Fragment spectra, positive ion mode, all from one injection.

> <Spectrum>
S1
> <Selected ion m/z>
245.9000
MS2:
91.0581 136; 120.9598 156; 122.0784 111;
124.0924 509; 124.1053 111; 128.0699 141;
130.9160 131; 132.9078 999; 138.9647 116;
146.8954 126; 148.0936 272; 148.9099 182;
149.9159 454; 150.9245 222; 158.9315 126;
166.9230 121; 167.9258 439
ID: Reads as inorganic or metal-containing ion. Estimated probability 0.65. RT = 22 s

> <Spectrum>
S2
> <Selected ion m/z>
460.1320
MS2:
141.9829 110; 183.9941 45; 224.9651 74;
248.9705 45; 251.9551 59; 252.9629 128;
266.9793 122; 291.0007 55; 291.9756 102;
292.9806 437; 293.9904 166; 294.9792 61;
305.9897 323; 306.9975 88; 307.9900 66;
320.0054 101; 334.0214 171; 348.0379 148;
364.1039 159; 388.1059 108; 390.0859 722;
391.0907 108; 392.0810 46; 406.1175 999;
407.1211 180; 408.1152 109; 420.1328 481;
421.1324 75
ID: Probably not a sample metabolite as such: iron adduct ion, FeC15H34NO9S+. Estimated probability 0.56. RT = 802 s

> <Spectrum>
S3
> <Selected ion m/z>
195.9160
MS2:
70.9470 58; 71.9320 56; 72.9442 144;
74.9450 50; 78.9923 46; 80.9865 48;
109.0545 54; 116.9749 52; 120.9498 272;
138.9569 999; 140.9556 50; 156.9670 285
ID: Reads as inorganic or metal-containing ion. Estimated probability 0.80. RT = 25 s

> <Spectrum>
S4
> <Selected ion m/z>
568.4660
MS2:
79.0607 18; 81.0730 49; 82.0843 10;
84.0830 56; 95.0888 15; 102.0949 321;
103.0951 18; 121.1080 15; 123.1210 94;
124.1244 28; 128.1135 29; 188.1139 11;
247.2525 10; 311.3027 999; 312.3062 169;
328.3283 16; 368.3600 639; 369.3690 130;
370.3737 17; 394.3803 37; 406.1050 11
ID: Ion formula probably C33H62NO6+. This scan alone may not settle the call. Much of the strong signal is not assigned to this ion. RT = 285 s

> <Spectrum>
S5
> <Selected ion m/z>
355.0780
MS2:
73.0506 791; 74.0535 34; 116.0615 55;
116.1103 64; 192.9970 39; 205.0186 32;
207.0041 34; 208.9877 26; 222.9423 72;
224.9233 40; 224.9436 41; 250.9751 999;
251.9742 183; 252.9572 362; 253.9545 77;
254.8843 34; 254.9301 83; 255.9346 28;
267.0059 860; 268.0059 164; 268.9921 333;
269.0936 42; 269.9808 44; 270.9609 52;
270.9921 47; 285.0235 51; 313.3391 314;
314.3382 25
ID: Reads as inorganic or metal-containing ion. This scan alone may not settle the call. Estimated probability 0.65. RT = 797 s

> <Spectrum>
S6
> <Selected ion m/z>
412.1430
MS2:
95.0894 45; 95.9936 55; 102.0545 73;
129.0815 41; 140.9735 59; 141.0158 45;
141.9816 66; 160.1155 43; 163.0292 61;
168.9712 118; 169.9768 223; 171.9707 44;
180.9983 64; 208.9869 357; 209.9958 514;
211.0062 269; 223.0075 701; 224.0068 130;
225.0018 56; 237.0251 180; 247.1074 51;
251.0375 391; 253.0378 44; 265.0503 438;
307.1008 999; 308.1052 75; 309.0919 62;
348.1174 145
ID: Probably not a sample metabolite as such: iron adduct ion, FeC15H34NO6S+. Estimated probability 0.64. RT = 313 s

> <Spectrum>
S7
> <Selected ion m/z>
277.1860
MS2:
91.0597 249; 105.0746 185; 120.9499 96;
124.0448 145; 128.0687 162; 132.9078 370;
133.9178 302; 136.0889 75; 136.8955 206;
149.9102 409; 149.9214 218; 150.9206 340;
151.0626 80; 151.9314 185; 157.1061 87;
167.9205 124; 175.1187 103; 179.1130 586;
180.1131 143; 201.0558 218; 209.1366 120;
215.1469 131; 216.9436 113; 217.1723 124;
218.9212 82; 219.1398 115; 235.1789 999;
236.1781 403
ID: Ion formula probably C14H29O3S+. The call may need more than this one scan. Much of the strong signal is not assigned to this ion. RT = 367 s

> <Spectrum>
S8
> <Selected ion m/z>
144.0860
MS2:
62.9336 117; 64.9300 38; 77.0424 842 C3H9S+ loss of C4H5N;
79.0530 28; 87.0250 28; 89.0411 382 C4H9S+ loss of C3H5N;
90.0479 117; 91.0299 22; 91.0571 473 C4H11S+ loss of C3H3N;
92.0607 41; 93.0575 21; 101.0425 103 C5H9S+ loss of C2H5N;
102.0516 86; 103.0571 457 C5H11S+ loss of C2H3N; 104.0647 32;
104.9675 21; 112.0153 68; 115.0589 999;
116.0622 297; 117.0617 359; 118.0651 94;
126.0488 148; 127.0598 470; 128.0524 409 C6H10NS+ loss of CH4;
129.0560 100; 141.0665 40; 142.0701 155;
144.0854 606 C7H14NS+ precursor
ID: Ion formula probably C7H14NS+. This scan alone may not settle the call. Estimated probability 0.72. RT = 52 s

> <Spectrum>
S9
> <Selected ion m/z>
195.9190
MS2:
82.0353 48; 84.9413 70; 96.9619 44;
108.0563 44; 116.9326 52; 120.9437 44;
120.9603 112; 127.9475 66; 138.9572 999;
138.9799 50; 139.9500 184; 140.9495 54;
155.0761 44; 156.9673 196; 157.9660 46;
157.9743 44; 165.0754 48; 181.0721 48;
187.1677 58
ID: Reads as inorganic or metal-containing ion. Estimated probability 0.80. RT = 4 s

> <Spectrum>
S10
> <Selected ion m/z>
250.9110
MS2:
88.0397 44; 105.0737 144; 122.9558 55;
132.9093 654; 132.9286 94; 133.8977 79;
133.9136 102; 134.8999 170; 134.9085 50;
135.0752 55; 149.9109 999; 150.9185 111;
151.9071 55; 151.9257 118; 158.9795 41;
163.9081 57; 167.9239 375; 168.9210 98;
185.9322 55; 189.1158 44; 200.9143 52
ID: Reads as inorganic or metal-containing ion. Estimated probability 0.80. RT = 31 s

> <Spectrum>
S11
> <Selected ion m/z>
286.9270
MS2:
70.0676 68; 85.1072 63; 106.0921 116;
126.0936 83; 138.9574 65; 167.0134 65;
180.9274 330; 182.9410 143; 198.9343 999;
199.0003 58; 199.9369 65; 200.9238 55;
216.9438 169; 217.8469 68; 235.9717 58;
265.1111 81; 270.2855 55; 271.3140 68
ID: Reads as inorganic or metal-containing ion. This scan alone may not settle the call. Estimated probability 0.53. RT = 6 s

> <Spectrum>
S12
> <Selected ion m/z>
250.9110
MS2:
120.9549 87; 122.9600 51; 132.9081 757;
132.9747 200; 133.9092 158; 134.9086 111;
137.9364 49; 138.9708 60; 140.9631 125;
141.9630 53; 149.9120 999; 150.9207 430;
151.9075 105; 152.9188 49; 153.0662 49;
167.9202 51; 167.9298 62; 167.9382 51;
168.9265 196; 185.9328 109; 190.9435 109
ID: Reads as inorganic or metal-containing ion. Estimated probability 0.80. RT = 8 s

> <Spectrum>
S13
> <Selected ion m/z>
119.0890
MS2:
65.0428 59; 67.0492 49; 77.0426 789 C3H9S+ loss of C3H6;
77.1014 57; 79.0579 225; 91.0578 999 C4H11S+ loss of C2H4;
93.0705 88; 103.0617 208; 103.9225 110;
115.0585 227; 117.0744 45
ID: Likely formula C6H14S ([M+H]+, ion C6H15S+). This scan alone may not settle the call. Estimated probability 0.73. RT = 203 s.
Candidates for C6H14S [M+H]+, with the chance of each: 0.06 1,1-dimethylthiolane, CS1(C)CCCC1; 0.05 CS(C)(C)C1CC1; 0.89 not listed

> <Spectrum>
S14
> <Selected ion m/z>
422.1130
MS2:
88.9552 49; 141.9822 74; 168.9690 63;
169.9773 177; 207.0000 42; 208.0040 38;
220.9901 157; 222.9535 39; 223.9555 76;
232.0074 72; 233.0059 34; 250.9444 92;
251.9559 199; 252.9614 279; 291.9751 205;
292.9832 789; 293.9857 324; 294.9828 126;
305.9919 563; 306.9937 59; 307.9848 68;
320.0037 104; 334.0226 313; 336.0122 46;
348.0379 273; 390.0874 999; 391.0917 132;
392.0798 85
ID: Probably not a sample metabolite as such: iron adduct ion, FeC15H28NO9+. Estimated probability 0.68. RT = 634 s

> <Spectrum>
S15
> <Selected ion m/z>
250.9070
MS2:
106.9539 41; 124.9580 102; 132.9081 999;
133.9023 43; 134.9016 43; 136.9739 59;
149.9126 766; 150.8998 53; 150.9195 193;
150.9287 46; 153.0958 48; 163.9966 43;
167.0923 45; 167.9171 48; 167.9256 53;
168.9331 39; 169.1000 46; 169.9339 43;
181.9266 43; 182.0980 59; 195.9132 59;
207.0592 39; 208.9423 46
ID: Reads as inorganic or metal-containing ion. Estimated probability 0.80. RT = 22 s

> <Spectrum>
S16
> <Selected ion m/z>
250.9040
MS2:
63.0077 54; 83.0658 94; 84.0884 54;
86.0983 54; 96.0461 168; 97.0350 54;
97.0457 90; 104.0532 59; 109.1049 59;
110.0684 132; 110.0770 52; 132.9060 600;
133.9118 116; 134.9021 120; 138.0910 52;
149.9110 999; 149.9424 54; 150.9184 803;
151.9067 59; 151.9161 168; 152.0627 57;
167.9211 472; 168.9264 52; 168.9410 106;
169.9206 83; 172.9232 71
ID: Reads as inorganic or metal-containing ion. Estimated probability 0.80. RT = 35 s

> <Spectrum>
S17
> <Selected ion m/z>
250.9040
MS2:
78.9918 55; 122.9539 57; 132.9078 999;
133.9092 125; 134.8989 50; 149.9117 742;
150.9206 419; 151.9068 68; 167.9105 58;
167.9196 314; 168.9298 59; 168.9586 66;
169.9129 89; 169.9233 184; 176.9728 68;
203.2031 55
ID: Reads as inorganic or metal-containing ion. Estimated probability 0.80. RT = 3 s

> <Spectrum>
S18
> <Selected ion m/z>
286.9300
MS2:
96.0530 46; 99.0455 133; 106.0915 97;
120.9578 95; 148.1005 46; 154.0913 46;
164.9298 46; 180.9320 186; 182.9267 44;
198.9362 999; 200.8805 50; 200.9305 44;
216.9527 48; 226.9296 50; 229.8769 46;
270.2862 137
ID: Reads as inorganic or metal-containing ion. Estimated probability 0.65. RT = 14 s
